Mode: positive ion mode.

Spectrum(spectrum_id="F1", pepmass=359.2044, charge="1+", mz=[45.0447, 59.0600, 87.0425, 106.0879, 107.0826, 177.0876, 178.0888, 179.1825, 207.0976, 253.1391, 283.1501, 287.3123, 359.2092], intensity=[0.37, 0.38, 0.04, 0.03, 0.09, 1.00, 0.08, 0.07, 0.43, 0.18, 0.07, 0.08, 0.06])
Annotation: Small ions: 59.0600 C2H7N2+. Formula candidates: C14H27N6O5+ 0.10. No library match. Observed at 10 s.

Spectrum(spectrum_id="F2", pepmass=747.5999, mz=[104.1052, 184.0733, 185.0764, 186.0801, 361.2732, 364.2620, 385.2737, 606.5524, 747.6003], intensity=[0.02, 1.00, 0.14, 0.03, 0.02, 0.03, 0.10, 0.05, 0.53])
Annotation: Best ion formula, uncertain: C41H84N2O7P+. Another ion of the same compound would help confirm this. Confidence 0.62. Observed at 66 s.

Spectrum(spectrum_id="F3", pepmass=564.3579, charge="1+", mz=[45.0339, 45.0452, 57.0703, 89.0600, 101.0955, 117.0901, 133.0852, 143.0841, 151.0937, 159.0806, 169.1971, 175.0980, 177.1109, 181.0792, 204.1066, 221.1394, 283.1748, 309.1880, 397.2349, 410.2173, 425.2505, 520.3404, 521.1296, 546.3144, 547.1054, 547.2544, 547.3362, 564.3511], intensity=[0.24, 0.16, 0.15, 1.00, 0.20, 0.19, 1.00, 0.15, 0.08, 0.05, 0.08, 0.13, 0.06, 0.06, 0.04, 0.08, 0.16, 0.08, 0.10, 0.08, 0.08, 0.07, 0.10, 0.04, 0.05, 0.05, 0.64, 0.08], annotation=["C2H5O+", "", "C4H9+", "C4H9O2+", "C6H13O+", "C6H13O2+", "C6H13O3+", "", "", "C11H11O+", "", "C11H13NO+•", "C8H17O4+", "", "", "C10H21O5+", "C12H27O7+", "C14H29O7+", "", "", "", "", "", "", "", "", "", ""])
Annotation: Likely dodecaethylene glycol, OCCOCCOCCOCCOCCOCCOCCOCCOCCOCCOCCOCCO (C24H50O13, [M+NH4]+). Confidence 0.76. Observed at 74 s.
Chance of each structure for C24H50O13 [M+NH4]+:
  dodecaethylene glycol, OCCOCCOCCOCCOCCOCCOCCOCCOCCOCCOCCOCCO (0.76)
  something else (0.24)

Spectrum(spectrum_id="F4", pepmass=412.3419, charge="1+", mz=[45.0337, 45.0451, 59.0593, 85.0272, 89.0428, 89.0584, 93.0701, 97.0999, 113.0945, 121.0621, 121.1017, 123.1142, 129.0730, 133.0862, 137.0437, 147.1150, 156.1706, 164.1133, 177.1271, 187.1133, 221.1524, 233.1892, 265.1800, 277.2158, 283.1887, 309.2766, 339.2548, 395.3059], intensity=[0.62, 0.25, 0.21, 0.21, 0.17, 0.63, 0.20, 0.18, 0.15, 0.31, 0.14, 0.17, 0.20, 0.44, 0.18, 0.15, 0.16, 0.12, 0.35, 0.17, 0.35, 0.16, 0.13, 0.21, 1.00, 0.18, 0.26, 0.16], annotation=["C2H5O+", "", "", "C4H5O2+", "", "", "C7H9+", "C7H13+", "", "", "C9H13+", "", "", "", "", "", "", "", "C12H17O+", "", "C14H21O2+", "", "", "", "C16H27O4+", "C20H37O2+", "C20H35O4+ (C4H11N lost)", ""])
Annotation: Best ion formula, uncertain: C24H46NO4+. Confidence 0.59. Observed at 77 s.

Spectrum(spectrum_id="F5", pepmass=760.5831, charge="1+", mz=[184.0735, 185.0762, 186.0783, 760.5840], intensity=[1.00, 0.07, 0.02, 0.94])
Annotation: Probably PC 34:1, C42H82NO8P, as [M+H]+. A better scan would help confirm this. Confidence 0.73. Observed at 102 s.

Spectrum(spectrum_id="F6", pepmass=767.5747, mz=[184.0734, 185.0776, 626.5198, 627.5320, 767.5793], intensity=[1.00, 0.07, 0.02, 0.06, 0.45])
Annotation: Best ion formula, uncertain: C44H81NO7P+. The selected precursor is its M+1 isotope peak. Confidence 0.69. Observed at 112 s.

Spectrum(spectrum_id="F7", pepmass=839.6307, mz=[105.1122, 124.9954, 184.0728, 185.0787, 187.0810, 251.1812, 551.3329, 605.4771, 661.5225, 777.5583, 781.5529, 782.5034, 782.5675, 786.5314, 803.5375, 821.6193, 822.5509, 822.6376, 839.6332], intensity=[0.08, 0.06, 0.69, 0.15, 0.07, 0.03, 0.09, 0.02, 0.04, 0.02, 0.09, 0.06, 0.95, 0.02, 0.03, 0.06, 0.03, 0.04, 1.00], annotation=["", "", "", "", "", "", "", "", "", "", "C43H78N2O8P+ (C4H10 lost)", "", "C44H81NO8P+ (C3H7N lost)", "", "", "C47H86N2O7P+ (H2O lost)", "", "", "C47H88N2O8P+ (precursor)"])
Annotation: Best ion formula, uncertain: C47H88N2O8P+. Confidence 0.72. Observed at 160 s.

Spectrum(spectrum_id="F8", pepmass=124.9996, mz=[45.0331, 80.9729, 98.9841, 124.9985], intensity=[0.37, 0.14, 1.00, 0.11], annotation=["C2H5O+ (HPO3 lost)", "H2O3P+ (C2H4O lost)", "H4O4P+ (C2H2 lost)", "C2H6O4P+ (precursor)"])
Annotation: C2H6O4P+; most likely C2H5O4P as [M+H]+. No structure assigned. Confidence 0.74. Observed at 179 s.
Chance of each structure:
  O=P1(O)OCCO1 as [M+H]+ (0.39)
  2-Hydroxyethyl phosphate, O=P(O)(O)OCCO as [M+H-H2O]+ (0.08)
  something else (0.53)

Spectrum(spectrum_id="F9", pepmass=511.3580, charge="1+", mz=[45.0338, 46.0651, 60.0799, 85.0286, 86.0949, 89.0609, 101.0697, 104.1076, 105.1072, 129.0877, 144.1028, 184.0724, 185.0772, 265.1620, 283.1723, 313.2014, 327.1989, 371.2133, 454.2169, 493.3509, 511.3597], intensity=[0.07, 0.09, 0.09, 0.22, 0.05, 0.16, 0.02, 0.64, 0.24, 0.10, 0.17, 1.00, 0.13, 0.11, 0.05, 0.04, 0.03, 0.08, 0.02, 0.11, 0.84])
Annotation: Small ions: 144.1028 C7H14NO2+, 104.1076 C5H14NO+, 85.0286 C4H5O2+, 60.0799 C3H10N+, 46.0651 C2H8N+, 45.0338 C2H5O+. Commonly read as 104.1076 (choline), 85.0286 (the acylcarnitine marker), though other structures fit. Formula: undetermined. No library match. Observed at 180 s.

Spectrum(spectrum_id="F10", pepmass=721.5842, charge="1+", mz=[73.0628, 86.0968, 184.0728, 185.0784, 186.0771, 364.2549, 444.2665, 539.4855, 721.5827], intensity=[0.03, 0.03, 1.00, 0.08, 0.12, 0.03, 0.03, 0.04, 0.38], annotation=["", "", "", "", "", "", "", "C37H63O2+", "C39H82N2O7P+ (precursor)"])
Annotation: C39H82N2O7P+; most likely C39H81N2O7P as [M+H]+. No structure assigned. Confidence 0.73. Observed at 184 s.

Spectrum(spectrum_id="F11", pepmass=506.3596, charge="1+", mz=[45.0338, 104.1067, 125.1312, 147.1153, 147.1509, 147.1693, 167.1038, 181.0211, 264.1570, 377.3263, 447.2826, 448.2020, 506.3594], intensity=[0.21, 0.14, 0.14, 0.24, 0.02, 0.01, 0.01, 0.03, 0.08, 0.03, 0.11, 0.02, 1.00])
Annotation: Ion formula C26H53NO6P+; adduct and structure open. A better scan would help confirm this. Observed at 186 s.

Spectrum(spectrum_id="F12", pepmass=842.6343, charge="1+", mz=[114.0647, 184.0716, 185.0768, 253.2863, 572.5267, 729.5743, 770.5629, 784.5828, 785.2781, 785.5840, 808.5763, 824.5792, 824.6795], intensity=[0.04, 0.52, 0.05, 0.03, 0.06, 0.04, 0.04, 1.00, 0.03, 0.17, 0.07, 0.05, 0.02], annotation=["", "", "", "", "", "", "", "C44H83NO8P+ (C2H6N2 lost)", "", "", "", "", ""])
Annotation: Best ion formula, uncertain: C46H89N3O8P+. Another ion of the same compound would help confirm this. Confidence 0.53. Observed at 190 s.

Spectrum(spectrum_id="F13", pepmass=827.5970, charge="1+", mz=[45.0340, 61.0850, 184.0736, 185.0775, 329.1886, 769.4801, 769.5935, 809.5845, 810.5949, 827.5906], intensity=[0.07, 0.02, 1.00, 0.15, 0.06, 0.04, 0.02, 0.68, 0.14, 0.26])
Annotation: Tentatively the lipid PC 38:4;O (C46H84NO9P, [M+H]+). The selected precursor is its M+1 isotope peak. Confidence 0.52. Observed at 191 s.

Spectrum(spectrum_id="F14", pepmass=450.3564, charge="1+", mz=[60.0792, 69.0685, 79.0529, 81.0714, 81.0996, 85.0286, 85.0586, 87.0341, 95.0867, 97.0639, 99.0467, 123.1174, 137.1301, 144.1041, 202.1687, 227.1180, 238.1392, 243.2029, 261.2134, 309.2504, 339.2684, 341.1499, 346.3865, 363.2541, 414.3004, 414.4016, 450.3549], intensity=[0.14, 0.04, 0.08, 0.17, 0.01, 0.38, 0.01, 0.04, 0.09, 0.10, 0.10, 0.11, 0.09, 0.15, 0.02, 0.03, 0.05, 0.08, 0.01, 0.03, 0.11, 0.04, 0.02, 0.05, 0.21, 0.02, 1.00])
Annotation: Best ion formula, uncertain: C27H48NO4+. Observed at 197 s.

Spectrum(spectrum_id="F15", pepmass=904.7111, charge="1+", mz=[86.0930, 87.0431, 124.9981, 184.0737, 184.1273, 185.0767, 228.0725, 627.5292, 628.5532, 791.5950, 792.5878, 904.7100], intensity=[0.09, 0.03, 0.02, 0.74, 0.02, 0.06, 0.02, 0.09, 0.02, 0.05, 0.04, 1.00], annotation=["", "", "", "", "", "", "", "", "", "C47H84O7P+", "C46H83NO7P+", "C54H99NO7P+ (precursor)"])
Annotation: C54H99NO7P+; most likely C54H98NO7P as [M+H]+. No structure assigned. Confidence 0.85. Observed at 219 s.

Spectrum(spectrum_id="F16", pepmass=828.5625, charge="1+", mz=[60.0817, 69.0680, 71.0740, 86.0961, 98.9833, 104.1052, 184.0731, 185.0774, 229.0836, 232.0749, 645.4752, 750.5491, 769.4780, 770.5947, 771.6066, 784.5951, 810.5862, 811.6061, 811.6703, 828.5502], intensity=[0.04, 0.10, 0.04, 0.07, 0.03, 0.02, 1.00, 0.10, 0.03, 0.05, 0.12, 0.07, 0.03, 0.04, 0.03, 0.03, 0.07, 0.03, 0.03, 0.63], annotation=["", "", "", "C5H12N+", "", "", "", "", "", "C16H10NO+", "", "", "", "", "", "", "", "", "", "C48H79NO8P+ (precursor)"])
Annotation: C48H79NO8P+; most likely C48H78NO8P as [M+H]+. No structure assigned. Confidence 0.85. Observed at 239 s.

Spectrum(spectrum_id="F17", pepmass=480.3425, charge="1+", mz=[44.0510, 86.0947, 104.1069, 124.9980, 166.0579, 181.0234, 184.0723, 184.1228, 240.0976, 333.1403, 339.2884, 419.2438, 444.1573, 444.4184, 480.3422], intensity=[0.10, 0.08, 0.37, 0.01, 0.06, 0.27, 0.27, 0.01, 0.10, 0.10, 0.23, 0.02, 0.06, 0.01, 1.00], annotation=["", "", "C5H14NO+", "", "", "", "", "", "C8H19NO5P+", "", "C21H39O3+", "", "", "", "C24H51NO6P+ (precursor)"])
Annotation: Probably LPC O-16:1, C24H50NO6P, as [M+H]+. A better scan would help confirm this. Confidence 0.71. Observed at 243 s.

Spectrum(spectrum_id="F18", pepmass=802.5941, charge="1+", mz=[45.0442, 60.0810, 184.0728, 185.0758, 186.0771, 767.4503, 784.5116, 784.5828, 785.5884, 802.6002], intensity=[0.03, 0.03, 1.00, 0.17, 0.03, 0.03, 0.02, 0.44, 0.12, 0.13], annotation=["", "", "", "", "", "", "", "C44H83NO8P+ (H2O lost)", "", "C44H85NO9P+ (precursor)"])
Annotation: Probably PC 36:2;O, C44H84NO9P, as [M+H]+. Confidence 0.88. Observed at 293 s.

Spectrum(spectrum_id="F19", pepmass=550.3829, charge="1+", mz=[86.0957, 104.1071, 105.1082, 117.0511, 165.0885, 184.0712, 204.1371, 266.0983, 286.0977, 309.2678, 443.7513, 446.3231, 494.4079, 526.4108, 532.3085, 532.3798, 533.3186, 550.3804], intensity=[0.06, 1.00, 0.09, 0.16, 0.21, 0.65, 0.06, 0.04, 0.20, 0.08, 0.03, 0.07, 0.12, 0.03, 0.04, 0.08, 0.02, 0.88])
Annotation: Small ions: 104.1071 C5H14NO+, 86.0957 C5H12N+. Commonly read as 104.1071 (choline), though other structures fit. Formula: undetermined. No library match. Observed at 297 s.

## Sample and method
Source: Homo sapiens
Acquired on: 6545 Q-TOF LC/MS
Dose: 10 uL injection
Title: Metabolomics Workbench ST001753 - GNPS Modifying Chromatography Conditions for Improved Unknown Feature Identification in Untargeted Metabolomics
Tags: GNPS
Repository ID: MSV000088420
